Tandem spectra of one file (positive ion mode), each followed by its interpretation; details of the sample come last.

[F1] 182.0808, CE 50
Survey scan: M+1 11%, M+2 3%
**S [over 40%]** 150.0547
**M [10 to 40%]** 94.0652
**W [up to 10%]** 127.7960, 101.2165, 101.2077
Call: Ion C9H12NO3+, likely [M+H]+ of C9H11NO3; structure open. Confidence 0.84. tR 68 s.

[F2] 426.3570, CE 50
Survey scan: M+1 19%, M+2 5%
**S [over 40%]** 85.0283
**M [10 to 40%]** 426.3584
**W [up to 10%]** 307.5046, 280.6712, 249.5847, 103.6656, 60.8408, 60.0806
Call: Composition C25H48NO4+; not identified further. Confidence 0.97. tR 68 s.

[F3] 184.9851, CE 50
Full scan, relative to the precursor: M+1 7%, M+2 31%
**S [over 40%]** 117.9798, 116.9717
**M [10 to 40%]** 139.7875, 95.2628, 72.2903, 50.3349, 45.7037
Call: Likely inorganic or metal-containing ion. A better scan would help confirm this. Confidence 0.78. tR 68 s.

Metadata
Sample origin: Homo sapiens (uninfected)
Mass spectrometer: Thermo Orbitrap Exploris 240
Sample: health: uninfected; time: 12 h; material: red blood cells; dose: 41 µM; chromatography: HILIC; Atlantis Premier BEH Z-HILIC (100 x 2.1mm, 1.7um)
Dataset: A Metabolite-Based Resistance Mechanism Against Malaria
